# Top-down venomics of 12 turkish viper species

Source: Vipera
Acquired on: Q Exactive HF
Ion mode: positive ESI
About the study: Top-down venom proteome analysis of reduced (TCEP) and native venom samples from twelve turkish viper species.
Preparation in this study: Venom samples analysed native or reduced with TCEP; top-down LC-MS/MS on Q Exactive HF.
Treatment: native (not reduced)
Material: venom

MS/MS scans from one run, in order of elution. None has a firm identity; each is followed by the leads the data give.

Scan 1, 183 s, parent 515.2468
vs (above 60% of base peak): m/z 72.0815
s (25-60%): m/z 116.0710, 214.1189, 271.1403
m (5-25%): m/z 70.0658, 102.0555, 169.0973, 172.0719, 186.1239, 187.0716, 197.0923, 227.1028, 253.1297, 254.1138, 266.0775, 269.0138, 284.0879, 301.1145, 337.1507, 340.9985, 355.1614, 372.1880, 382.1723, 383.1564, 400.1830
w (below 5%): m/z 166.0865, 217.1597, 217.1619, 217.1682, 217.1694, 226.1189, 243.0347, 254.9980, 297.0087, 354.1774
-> Low-mass fragments fit 172.0719 C6H10N3O3+, 169.0973 C8H13N2O2+, 116.0710 C5H10NO2+, 102.0555 C4H8NO2+.

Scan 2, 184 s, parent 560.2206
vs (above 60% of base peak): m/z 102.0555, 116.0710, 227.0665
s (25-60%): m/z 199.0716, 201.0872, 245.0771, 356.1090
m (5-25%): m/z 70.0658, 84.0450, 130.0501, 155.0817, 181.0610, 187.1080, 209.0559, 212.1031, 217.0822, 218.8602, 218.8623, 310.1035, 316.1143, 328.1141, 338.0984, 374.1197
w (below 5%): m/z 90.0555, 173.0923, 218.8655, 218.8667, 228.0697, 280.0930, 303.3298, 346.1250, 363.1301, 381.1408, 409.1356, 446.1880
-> Low-mass fragments fit 155.0817 C7H11N2O2+, 130.0501 C5H8NO3+, 116.0710 C5H10NO2+, 102.0555 C4H8NO2+, 84.0450 C4H6NO+. Candidate ion formulas, none certain: C22H34N5O12+ 0.17.

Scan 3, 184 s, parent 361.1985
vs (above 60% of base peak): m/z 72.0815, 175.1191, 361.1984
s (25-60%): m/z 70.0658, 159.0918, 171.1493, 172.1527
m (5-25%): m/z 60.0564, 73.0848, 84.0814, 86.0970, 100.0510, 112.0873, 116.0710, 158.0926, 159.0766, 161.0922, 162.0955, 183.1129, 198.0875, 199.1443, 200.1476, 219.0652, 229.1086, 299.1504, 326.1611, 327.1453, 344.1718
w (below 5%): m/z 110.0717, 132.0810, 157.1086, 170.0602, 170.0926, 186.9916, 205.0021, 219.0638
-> Likely formula C17H24N6O3 ([M+H]+, ion C17H25N6O3+). Confidence 0.75.
Assigned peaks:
70.0658: C4H8N+
72.0815: C4H10N+
84.0814: C5H10N+
86.0970: C5H12N+
100.0510: C3H6N3O+
110.0717: C5H8N3+
112.0873: C5H10N3+
116.0710: C5H10NO2+
132.0810: C9H10N+
157.1086: C6H13N4O+
158.0926: C6H12N3O2+
159.0766: C6H11N2O3+
159.0918: C10H11N2+
161.0922: C6H13N2O3+
170.0602: C11H8NO+
170.0926: C7H12N3O2+
171.1493: C9H19N2O+
175.1191: C6H15N4O2+
183.1129: C9H15N2O2+
198.0875: C8H12N3O3+
199.1443: C10H19N2O2+
219.0638: C8H7N6O2+
219.0652: C10H9N3O3+•
229.1086: C12H13N4O+
299.1504: C16H19N4O2+
326.1611: C17H20N5O2+
344.1718: C17H22N5O3+
361.1984: C17H25N6O3+ precursor
Ranked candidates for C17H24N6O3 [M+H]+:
tryptophylarginine, NC(N)=NCCCC(NC(=O)C(N)Cc1c[nH]c2ccccc12)C(=O)O 0.48
N=C(N)NCCCC(N)C(=O)NC(Cc1c[nH]c2ccccc12)C(=O)O 0.08
other 0.44

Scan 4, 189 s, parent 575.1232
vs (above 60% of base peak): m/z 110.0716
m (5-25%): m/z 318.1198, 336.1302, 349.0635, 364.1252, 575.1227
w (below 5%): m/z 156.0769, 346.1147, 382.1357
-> Low-mass fragments fit 110.0716 C5H8N3+. Candidate ion formulas, none certain: C17H28N4O16P+ 0.10.

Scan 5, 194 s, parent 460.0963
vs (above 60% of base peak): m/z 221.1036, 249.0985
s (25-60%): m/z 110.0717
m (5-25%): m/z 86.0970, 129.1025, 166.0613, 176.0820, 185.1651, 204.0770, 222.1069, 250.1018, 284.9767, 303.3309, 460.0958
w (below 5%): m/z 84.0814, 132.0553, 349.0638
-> Low-mass fragments fit 129.1025 C6H13N2O+, 110.0717 C5H8N3+, 86.0970 C5H12N+. Candidate ion formulas, none certain: C16H22N5O7S2+ 0.09.

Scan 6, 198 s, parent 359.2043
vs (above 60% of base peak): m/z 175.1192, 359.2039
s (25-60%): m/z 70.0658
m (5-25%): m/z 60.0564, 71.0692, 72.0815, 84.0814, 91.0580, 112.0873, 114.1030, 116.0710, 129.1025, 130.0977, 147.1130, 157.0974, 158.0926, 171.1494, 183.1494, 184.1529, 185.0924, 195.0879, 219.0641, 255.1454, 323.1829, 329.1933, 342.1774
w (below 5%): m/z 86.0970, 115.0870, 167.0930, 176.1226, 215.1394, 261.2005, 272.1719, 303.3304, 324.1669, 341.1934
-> Tentatively Ser-Pro-Arg, NC(N)=NCCCC(NC(=O)C1CCCN1C(=O)C(N)CO)C(=O)O or a related isomer (C14H26N6O5, [M+H]+). Class: Polypeptides. Confidence 0.52.
Assigned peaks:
70.0658: C4H8N+
72.0815: C4H10N+
84.0814: C5H10N+
86.0970: C5H12N+
112.0873: C5H10N3+
114.1030: C5H12N3+
116.0710: C5H10NO2+
129.1025: C6H13N2O+
130.0977: C5H12N3O+
147.1130: C6H15N2O2+
157.0974: C7H13N2O2+
158.0926: C6H12N3O2+
167.0930: C7H11N4O+
171.1494: C9H19N2O+
175.1192: C6H15N4O2+
183.1494: C10H19N2O+
185.0924: C8H13N2O3+
195.0879: C8H11N4O2+
255.1454: C11H19N4O3+
272.1719: C11H22N5O3+
323.1829: C14H23N6O3+
324.1669: C14H22N5O4+
329.1933: C13H25N6O4+
341.1934: C14H25N6O4+
342.1774: C14H24N5O5+
359.2039: C14H27N6O5+ precursor
Ranked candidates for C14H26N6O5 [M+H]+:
Ser-Pro-Arg, NC(N)=NCCCC(NC(=O)C1CCCN1C(=O)C(N)CO)C(=O)O 0.36
other 0.64

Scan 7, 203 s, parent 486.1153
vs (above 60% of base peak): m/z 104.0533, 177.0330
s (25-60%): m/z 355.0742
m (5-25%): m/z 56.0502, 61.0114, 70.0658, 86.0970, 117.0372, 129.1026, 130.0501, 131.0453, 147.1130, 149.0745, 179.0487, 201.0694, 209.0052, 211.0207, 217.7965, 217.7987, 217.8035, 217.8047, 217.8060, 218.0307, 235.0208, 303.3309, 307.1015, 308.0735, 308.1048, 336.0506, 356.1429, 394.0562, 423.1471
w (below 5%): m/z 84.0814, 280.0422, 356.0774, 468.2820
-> Low-mass fragments fit 147.1130 C6H15N2O2+, 130.0501 C5H8NO3+, 129.1026 C6H13N2O+, 86.0970 C5H12N+, 70.0658 C4H8N+.

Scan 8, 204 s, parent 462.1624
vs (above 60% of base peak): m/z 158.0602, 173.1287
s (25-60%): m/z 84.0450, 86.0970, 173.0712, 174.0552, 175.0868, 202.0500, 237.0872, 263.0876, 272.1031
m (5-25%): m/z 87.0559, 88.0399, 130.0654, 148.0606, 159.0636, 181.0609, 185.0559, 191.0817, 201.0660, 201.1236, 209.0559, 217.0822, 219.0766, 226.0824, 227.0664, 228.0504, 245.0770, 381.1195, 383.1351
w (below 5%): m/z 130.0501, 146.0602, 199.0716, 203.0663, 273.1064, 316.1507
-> Low-mass fragments fit 173.1287 C8H17N2O2+, 148.0606 C5H10NO4+, 130.0654 C9H8N+, 88.0399 C3H6NO2+, 87.0559 C3H7N2O+, 86.0970 C5H12N+, 84.0450 C4H6NO+. Candidate ion formulas, none certain: C20H24N5O8+ 0.22.

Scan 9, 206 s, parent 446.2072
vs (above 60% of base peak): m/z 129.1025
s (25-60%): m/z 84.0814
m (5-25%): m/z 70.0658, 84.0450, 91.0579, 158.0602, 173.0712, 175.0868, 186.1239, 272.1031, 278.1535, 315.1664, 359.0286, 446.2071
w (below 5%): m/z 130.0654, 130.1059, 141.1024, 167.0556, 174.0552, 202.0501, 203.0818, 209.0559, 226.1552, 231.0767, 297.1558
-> Low-mass fragments fit 129.1025 C6H13N2O+, 84.0814 C5H10N+, 84.0450 C4H6NO+. Candidate ion formulas, none certain: C18H32N5O6S+ 0.23.

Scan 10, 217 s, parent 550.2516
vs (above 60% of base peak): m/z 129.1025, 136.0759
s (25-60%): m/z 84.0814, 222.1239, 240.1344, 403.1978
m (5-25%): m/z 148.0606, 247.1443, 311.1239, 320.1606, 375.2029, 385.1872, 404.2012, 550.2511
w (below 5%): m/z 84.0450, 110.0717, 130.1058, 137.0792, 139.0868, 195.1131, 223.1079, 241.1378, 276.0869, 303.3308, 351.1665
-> Best ion formula, uncertain: C25H36N5O9+. Confidence 0.60.
Assigned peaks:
84.0814: C5H10N+
110.0717: C5H8N3+
129.1025: C6H13N2O+
136.0759: C8H10NO+
139.0868: C7H11N2O+
148.0606: C5H10NO4+
195.1131: C10H15N2O2+
222.1239: C11H16N3O2+
240.1344: C11H18N3O3+
247.1443: C14H19N2O2+
311.1239: C14H19N2O6+
320.1606: C16H22N3O4+
550.2511: C25H36N5O9+ precursor

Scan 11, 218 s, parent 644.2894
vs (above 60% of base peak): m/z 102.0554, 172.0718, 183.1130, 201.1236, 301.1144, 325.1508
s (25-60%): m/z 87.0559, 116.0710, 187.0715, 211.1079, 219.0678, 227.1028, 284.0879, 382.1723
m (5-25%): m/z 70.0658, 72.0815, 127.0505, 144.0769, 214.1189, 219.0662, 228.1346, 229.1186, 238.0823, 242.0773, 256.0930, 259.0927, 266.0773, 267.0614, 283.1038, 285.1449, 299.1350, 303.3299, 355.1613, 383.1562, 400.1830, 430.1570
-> Low-mass fragments fit 172.0718 C6H10N3O3+, 144.0769 C5H10N3O2+, 127.0505 C5H7N2O2+, 116.0710 C5H10NO2+, 102.0554 C4H8NO2+, 87.0559 C3H7N2O+, 72.0815 C4H10N+, 70.0658 C4H8N+.

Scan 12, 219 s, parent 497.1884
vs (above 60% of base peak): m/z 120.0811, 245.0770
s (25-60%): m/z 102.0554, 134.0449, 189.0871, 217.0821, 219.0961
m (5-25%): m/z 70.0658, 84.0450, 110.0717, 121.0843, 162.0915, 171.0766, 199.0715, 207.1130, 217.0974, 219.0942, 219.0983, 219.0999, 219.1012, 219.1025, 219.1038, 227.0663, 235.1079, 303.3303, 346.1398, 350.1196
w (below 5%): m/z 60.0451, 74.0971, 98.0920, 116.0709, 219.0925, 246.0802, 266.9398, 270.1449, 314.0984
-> Best ion formula, uncertain: C21H29N4O10+. Confidence 0.58.
Assigned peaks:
60.0451: C2H6NO+
70.0658: C4H8N+
84.0450: C4H6NO+
102.0554: C4H8NO2+
110.0717: C5H8N3+
116.0709: C5H10NO2+
120.0811: C8H10N+
134.0449: C4H8NO4+
162.0915: C10H12NO+
171.0766: C7H11N2O3+
189.0871: C7H13N2O4+
199.0715: C8H11N2O4+
207.1130: C11H15N2O2+
217.0821: C8H13N2O5+
217.0974: C12H13N2O2+
219.0925: C15H11N2+
219.0983: C8H15N2O5+
219.0999: C11H13N3O2+•
219.1012: C13H15O3+
219.1025: C13H15O3+
227.0663: C9H11N2O5+
235.1079: C12H15N2O3+
245.0770: C9H13N2O6+
270.1449: C12H20N3O4+
314.0984: C12H16N3O7+
346.1398: C17H20N3O5+
350.1196: C12H20N3O9+

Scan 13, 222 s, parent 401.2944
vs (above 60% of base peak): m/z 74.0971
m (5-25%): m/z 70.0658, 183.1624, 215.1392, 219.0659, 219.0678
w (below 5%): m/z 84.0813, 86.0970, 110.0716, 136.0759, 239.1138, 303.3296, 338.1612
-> Low-mass fragments fit 74.0971 C4H12N+, 70.0658 C4H8N+. Candidate ion formulas, none certain: C28H37N2+ 0.13.

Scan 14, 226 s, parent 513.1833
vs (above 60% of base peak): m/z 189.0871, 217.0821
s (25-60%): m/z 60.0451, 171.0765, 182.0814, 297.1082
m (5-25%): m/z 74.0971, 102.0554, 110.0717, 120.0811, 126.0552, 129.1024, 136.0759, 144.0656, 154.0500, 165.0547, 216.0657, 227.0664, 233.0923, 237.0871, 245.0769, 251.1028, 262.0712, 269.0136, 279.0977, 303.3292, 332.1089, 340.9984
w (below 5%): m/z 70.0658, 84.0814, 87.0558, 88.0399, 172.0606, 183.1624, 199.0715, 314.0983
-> Best ion formula, uncertain: C21H29N4O11+. Class: Polypeptides. Confidence 0.65.
Assigned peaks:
60.0451: C2H6NO+
70.0658: C4H8N+
74.0971: C4H12N+
87.0558: C3H7N2O+
88.0399: C3H6NO2+
102.0554: C4H8NO2+
110.0717: C5H8N3+
120.0811: C8H10N+
126.0552: C6H8NO2+
129.1024: C6H13N2O+
136.0759: C8H10NO+
144.0656: C6H10NO3+
154.0500: C7H8NO3+
165.0547: C9H9O3+
171.0765: C7H11N2O3+
172.0606: C7H10NO4+
182.0814: C9H12NO3+
189.0871: C7H13N2O4+
199.0715: C8H11N2O4+
216.0657: C12H10NO3+
217.0821: C8H13N2O5+
227.0664: C9H11N2O5+
233.0923: C12H13N2O3+
237.0871: C11H13N2O4+
245.0769: C9H13N2O6+
251.1028: C12H15N2O4+
262.0712: C13H12NO5+
269.0136: C7H9O11+
279.0977: C13H15N2O5+
297.1082: C13H17N2O6+
332.1089: C12H18N3O8+
Ranked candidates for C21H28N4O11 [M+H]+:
NC(CO)C(=O)NC(CCC(=O)O)C(=O)NC(CC(=O)O)C(=O)NC(Cc1ccc(O)cc1)C(=O)O (in silico) 0.05
CC(O)C(NC(=O)C(N)CC(=O)O)C(=O)NC(CC(=O)O)C(=O)NC(Cc1ccc(O)cc1)C(=O)O (in silico) 0.05
other 0.90

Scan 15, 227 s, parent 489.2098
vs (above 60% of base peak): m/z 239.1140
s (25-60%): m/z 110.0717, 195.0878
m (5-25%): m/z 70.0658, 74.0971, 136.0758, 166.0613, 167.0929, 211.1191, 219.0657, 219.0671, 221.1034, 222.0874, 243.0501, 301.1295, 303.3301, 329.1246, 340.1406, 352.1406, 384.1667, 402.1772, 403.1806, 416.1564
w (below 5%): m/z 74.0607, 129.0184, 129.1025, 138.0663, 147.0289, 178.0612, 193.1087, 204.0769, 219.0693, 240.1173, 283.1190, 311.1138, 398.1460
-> Best ion formula, uncertain: C22H29N6O7+. Confidence 0.84.
Assigned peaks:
70.0658: C4H8N+
74.0607: C3H8NO+
74.0971: C4H12N+
110.0717: C5H8N3+
129.1025: C6H13N2O+
136.0758: C8H10NO+
138.0663: C6H8N3O+
166.0613: C7H8N3O2+
167.0929: C7H11N4O+
178.0612: C8H8N3O2+
195.0878: C8H11N4O2+
204.0769: C10H10N3O2+
211.1191: C9H15N4O2+
219.0657: C12H11O4+
219.0671: C13H7N4+
222.0874: C10H12N3O3+
243.0501: C10H11O7+
329.1246: C16H17N4O4+
384.1667: C19H22N5O4+
402.1772: C19H24N5O5+
416.1564: C19H22N5O6+

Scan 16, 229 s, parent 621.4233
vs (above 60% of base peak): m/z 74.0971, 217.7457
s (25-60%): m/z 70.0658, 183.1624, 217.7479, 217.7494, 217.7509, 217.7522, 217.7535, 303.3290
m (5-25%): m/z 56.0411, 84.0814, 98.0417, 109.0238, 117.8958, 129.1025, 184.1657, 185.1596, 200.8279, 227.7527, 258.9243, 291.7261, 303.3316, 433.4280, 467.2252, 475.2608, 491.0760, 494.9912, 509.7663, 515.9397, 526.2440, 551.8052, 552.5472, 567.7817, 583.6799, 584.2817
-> Low-mass fragments fit 129.1025 C6H13N2O+, 84.0814 C5H10N+, 74.0971 C4H12N+.
